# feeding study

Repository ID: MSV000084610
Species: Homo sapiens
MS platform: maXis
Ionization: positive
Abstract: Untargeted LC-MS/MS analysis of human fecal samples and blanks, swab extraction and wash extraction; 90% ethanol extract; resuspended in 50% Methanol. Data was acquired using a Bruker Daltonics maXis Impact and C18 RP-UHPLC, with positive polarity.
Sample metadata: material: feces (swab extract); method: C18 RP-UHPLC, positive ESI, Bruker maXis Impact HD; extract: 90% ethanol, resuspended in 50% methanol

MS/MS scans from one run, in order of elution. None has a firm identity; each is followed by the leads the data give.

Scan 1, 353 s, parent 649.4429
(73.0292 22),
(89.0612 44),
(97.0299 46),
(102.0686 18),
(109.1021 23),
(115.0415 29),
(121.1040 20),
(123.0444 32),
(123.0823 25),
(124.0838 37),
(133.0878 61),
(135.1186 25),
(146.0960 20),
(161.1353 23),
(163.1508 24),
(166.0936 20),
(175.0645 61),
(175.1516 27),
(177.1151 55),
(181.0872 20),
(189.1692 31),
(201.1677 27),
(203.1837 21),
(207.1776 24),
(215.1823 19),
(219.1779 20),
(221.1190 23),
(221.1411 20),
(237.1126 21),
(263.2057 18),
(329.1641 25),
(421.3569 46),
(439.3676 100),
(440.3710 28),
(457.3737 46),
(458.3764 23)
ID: Small ions: 109.1021 C8H13+, 97.0299 C5H5O2+, 89.0612 C4H9O2+, 73.0292 C3H5O2+. Commonly read as 89.0612 (polyethylene glycol unit), though other structures fit.

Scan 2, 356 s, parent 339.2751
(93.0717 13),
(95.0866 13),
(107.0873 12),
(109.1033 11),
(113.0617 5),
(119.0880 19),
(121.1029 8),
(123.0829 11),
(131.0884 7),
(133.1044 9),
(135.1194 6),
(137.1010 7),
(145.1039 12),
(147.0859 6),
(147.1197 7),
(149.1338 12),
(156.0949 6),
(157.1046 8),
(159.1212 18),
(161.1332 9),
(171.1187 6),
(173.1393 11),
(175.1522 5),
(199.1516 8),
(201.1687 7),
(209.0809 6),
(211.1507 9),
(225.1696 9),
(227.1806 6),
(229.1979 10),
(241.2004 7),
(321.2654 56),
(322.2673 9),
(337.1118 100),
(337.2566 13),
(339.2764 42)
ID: Neutral losses: H2O to 321.2654. Small ions: 149.1338 C11H17+, 95.0866 C7H11+.

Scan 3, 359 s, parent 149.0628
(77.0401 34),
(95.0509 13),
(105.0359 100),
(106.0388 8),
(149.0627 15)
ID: Formula candidates: C6H13O2S+ (65% of fragment height). The first would be C6H12O2S as [M+H]+. Assuming C6H13O2S+: assigned ions: 105.0359 C4H9OS+, 77.0401 C6H5+.
